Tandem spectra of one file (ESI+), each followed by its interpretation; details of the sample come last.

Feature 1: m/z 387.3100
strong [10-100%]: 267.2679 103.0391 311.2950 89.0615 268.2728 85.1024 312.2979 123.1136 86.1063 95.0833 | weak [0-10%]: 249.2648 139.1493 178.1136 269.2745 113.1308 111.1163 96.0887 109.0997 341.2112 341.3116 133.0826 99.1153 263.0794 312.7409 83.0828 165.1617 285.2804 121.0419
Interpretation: Best ion formula, uncertain: C22H43O5+. Retention time: 8.1 min.
Peaks: 103.0391 C4H7O3+ | 111.1163 C8H15+ | 267.2679 C18H35O+ (C4H8O4 lost) | 311.2950 C20H39O2+ (C2H4O3 lost)

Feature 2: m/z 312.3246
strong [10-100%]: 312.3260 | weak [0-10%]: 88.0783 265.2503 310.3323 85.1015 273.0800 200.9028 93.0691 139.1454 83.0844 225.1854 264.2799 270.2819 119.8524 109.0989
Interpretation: Composition C20H42NO+; not identified further. A better scan would help confirm this. Retention time: 8.1 min.

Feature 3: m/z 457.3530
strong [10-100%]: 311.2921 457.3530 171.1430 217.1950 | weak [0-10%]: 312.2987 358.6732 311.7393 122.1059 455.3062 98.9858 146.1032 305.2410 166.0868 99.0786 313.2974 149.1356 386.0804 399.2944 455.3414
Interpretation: Best ion formula, uncertain: C26H49O6+. A better scan would help confirm this. Retention time: 8.1 min.
Peaks: 217.1950 C16H25+ | 311.2921 C20H39O2+ (C6H10O4 lost) | 457.3530 C26H49O6+ precursor

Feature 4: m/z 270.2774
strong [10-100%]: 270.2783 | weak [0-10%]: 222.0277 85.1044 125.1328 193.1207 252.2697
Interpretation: Composition C17H36NO+; not identified further. A better scan would help confirm this. Retention time: 8.2 min.

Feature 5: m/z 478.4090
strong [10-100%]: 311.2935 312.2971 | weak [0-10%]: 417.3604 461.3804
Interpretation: Composition C26H56NO6+; not identified further. Much of the strong signal is not assigned to this ion. Retention time: 8.2 min.

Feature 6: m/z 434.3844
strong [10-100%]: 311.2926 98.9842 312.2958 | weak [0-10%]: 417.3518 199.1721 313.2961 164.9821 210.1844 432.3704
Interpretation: Composition C24H52NO5+; not identified further. Much of the strong signal is not assigned to this ion. Retention time: 8.2 min.

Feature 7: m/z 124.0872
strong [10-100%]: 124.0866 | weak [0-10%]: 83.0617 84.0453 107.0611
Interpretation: Best ion formula, uncertain: C6H10N3+. A better scan would help confirm this. Retention time: 8.3 min.

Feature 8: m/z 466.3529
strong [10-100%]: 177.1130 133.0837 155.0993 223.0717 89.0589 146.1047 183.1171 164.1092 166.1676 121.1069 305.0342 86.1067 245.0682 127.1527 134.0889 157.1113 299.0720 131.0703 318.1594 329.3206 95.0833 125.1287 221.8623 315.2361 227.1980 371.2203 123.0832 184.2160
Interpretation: Best ion formula, uncertain: C27H48NO5+. Retention time: 8.3 min.

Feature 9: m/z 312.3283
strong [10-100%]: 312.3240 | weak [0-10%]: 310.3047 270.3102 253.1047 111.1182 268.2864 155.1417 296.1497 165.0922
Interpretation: Best ion formula, uncertain: C20H42NO+. A better scan would help confirm this. Retention time: 8.3 min.

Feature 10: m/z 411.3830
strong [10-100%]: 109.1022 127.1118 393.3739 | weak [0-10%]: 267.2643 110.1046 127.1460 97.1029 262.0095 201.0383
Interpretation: Composition C26H51O3+; not identified further. A better scan would help confirm this. Retention time: 8.4 min.

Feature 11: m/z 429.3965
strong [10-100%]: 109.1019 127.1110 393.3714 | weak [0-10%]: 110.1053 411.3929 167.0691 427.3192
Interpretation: Best ion formula, uncertain: C26H53O4+. A better scan would help confirm this. Retention time: 8.4 min.
Peaks: 109.1019 C8H13+ | 127.1110 C8H15O+ | 393.3714 C26H49O2+ (2 H2O lost)

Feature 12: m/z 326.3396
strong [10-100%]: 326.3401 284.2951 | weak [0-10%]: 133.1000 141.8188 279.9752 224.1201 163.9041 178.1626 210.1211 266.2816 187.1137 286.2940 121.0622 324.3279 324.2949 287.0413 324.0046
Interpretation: Composition C21H44NO+; not identified further. A better scan would help confirm this. Retention time: 8.5 min.
Peaks: 284.2951 C18H38NO+ (C3H6 lost) | 326.3401 C21H44NO+ precursor
Possible structures for C21H43NO [M+H]+ (probability): N-propan-2-yloctadecanamide, CCCCCCCCCCCCCCCCCC(=O)NC(C)C: 0.10 | 16-methyl-N-propan-2-ylheptadecanamide, CC(C)CCCCCCCCCCCCCCC(=O)NC(C)C: 0.05 | not listed: 0.85

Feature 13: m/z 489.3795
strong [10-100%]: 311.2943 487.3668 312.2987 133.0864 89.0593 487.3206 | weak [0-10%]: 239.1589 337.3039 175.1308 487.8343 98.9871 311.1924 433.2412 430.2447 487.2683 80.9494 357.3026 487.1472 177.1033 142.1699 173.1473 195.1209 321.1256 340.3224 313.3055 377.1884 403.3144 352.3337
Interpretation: Best ion formula, uncertain: C27H53O7+. A better scan would help confirm this. Retention time: 8.5 min.
Peaks: 311.2943 C20H39O2+ (C7H14O5 lost)

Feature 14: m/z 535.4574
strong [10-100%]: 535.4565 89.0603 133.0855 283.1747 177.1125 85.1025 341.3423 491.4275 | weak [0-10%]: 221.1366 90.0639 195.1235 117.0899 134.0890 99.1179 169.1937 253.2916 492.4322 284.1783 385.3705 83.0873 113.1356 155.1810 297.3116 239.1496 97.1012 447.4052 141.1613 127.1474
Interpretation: Ion C30H63O7+, likely [M+H]+ of C30H62O7; structure open. Retention time: 8.5 min.
Peaks: 97.1012 C7H13+ | 117.0899 C6H13O2+ | 169.1937 C12H25+ | 195.1235 C8H19O5+ | 239.1496 C10H23O6+ | 283.1747 C12H27O7+ | 341.3423 C22H45O2+ (C8H18O5 lost) | 447.4052 C26H55O5+ (C4H8O2 lost) | 491.4275 C28H59O6+ (C2H4O lost) | 535.4565 C30H63O7+ precursor
Possible structures for C30H62O7 [M+H]+ (probability): CCCCCCCCCCCCCCCCCCOCCOCCOCCOCCOCCOCCO: 0.43 | not listed: 0.57

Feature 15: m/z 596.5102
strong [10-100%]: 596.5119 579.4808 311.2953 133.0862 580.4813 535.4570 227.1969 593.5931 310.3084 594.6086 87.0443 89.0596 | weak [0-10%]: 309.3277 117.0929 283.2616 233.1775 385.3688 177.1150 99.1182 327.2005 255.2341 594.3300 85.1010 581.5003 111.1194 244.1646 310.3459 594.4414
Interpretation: Best ion formula, uncertain: C32H70NO8+. Retention time: 8.5 min.
Peaks: 85.1010 C6H13+ | 87.0443 C4H7O2+ | 233.1775 C15H23NO+• | 283.2616 C18H35O2+ | 310.3084 C20H40NO+ | 310.3459 C21H44N+ | 311.2953 C20H39O2+ | 327.2005 C14H31O8+ | 535.4570 C30H63O7+ (C2H7NO lost) | 579.4808 C32H67O8+ (NH3 lost) | 596.5119 C32H70NO8+ precursor

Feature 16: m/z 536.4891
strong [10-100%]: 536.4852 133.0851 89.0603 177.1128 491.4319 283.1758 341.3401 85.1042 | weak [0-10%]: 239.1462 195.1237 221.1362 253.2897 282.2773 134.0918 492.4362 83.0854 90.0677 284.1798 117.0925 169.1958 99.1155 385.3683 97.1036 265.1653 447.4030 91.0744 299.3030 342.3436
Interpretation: Ion C30H66NO6+, likely [M+NH4]+ of C30H62O6; structure open. Retention time: 8.5 min.
Peaks: 83.0854 C6H11+ | 91.0744 C4H11O2+ | 169.1958 C12H25+ | 253.2897 C18H37+ | 265.1653 C12H25O6+ | 282.2773 C18H36NO+ | 447.4030 C26H55O5+ (C4H11NO lost) | 491.4319 C28H59O6+ (C2H7N lost) | 536.4852 C30H66NO6+ precursor
Possible structures for C30H62O6 [M+NH4]+ (probability): CCCCCCCCCCCCCCCCCCCCOCCOCCOCCOCCOCCO (in silico): 0.15 | not listed: 0.85

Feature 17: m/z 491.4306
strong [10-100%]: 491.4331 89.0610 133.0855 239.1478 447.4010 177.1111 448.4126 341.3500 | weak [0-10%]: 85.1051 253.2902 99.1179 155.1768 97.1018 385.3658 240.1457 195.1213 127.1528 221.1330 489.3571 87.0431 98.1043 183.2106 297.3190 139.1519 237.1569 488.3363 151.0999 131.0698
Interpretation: Ion C28H59O6+, likely [M+H]+ of C28H58O6; structure open. Likely class: Organooxygen compounds. Retention time: 8.6 min.
Peaks: 87.0431 C4H7O2+ | 97.1018 C7H13+ | 131.0698 C6H11O3+ | 183.2106 C13H27+ | 195.1213 C8H19O5+ | 239.1478 C10H23O6+ | 385.3658 C24H49O3+ (C4H10O3 lost) | 447.4010 C26H55O5+ (C2H4O lost) | 491.4331 C28H59O6+ precursor
Possible structures for C28H58O6 [M+H]+ (probability): 2-[2-[2-[2-(2-octadecoxyethoxy)ethoxy]ethoxy]ethoxy]ethanol, CCCCCCCCCCCCCCCCCCOCCOCCOCCOCCOCCO: 0.46 | not listed: 0.54

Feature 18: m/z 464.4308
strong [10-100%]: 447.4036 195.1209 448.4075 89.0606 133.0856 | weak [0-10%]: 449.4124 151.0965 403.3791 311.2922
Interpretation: Ion C26H58NO5+, likely [M+NH4]+ of C26H54O5; structure open. A better scan would help confirm this. Retention time: 8.6 min.
Peaks: 151.0965 C6H15O4+ | 403.3791 C24H51O4+ (C2H7NO lost) | 447.4036 C26H55O5+ (NH3 lost)
Possible structures for C26H54O5 [M+NH4]+ (probability): 2-[2-[2-(2-octadecoxyethoxy)ethoxy]ethoxy]ethanol, CCCCCCCCCCCCCCCCCCOCCOCCOCCOCCO: 0.24 | not listed: 0.76

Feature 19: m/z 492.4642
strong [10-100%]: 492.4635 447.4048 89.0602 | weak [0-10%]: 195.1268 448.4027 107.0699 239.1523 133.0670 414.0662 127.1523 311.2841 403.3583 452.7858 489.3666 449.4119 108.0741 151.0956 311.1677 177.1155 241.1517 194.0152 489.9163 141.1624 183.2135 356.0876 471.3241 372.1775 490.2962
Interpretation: Best ion formula, uncertain: C28H62NO5+. A better scan would help confirm this. Retention time: 8.6 min.
Peaks: 107.0699 C4H11O3+ | 141.1624 C10H21+ | 151.0956 C6H15O4+ | 447.4048 C26H55O5+ (C2H7N lost) | 492.4635 C28H62NO5+ precursor
Possible structures for C28H58O5 [M+NH4]+ (probability): 2-[2-[2-(2-icosoxyethoxy)ethoxy]ethoxy]ethanol, CCCCCCCCCCCCCCCCCCCCOCCOCCOCCOCCO: 0.24 | 1-[2-[2-[2-(2-heptoxyethoxy)ethoxy]ethoxy]ethoxy]tridecane, CCCCCCCCCCCCCOCCOCCOCCOCCOCCCCCCC: 0.03 | not listed: 0.73

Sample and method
Species: Homo sapiens
MS platform: maXis
Study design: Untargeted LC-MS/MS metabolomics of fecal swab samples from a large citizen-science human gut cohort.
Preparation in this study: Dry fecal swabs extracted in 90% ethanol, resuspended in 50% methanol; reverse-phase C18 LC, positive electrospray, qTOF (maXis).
Clinical group: unhealthy (not otherwise specified)
Extract: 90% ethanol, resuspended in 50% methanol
Material: feces
Title: AmericanGut3K dataset
Repository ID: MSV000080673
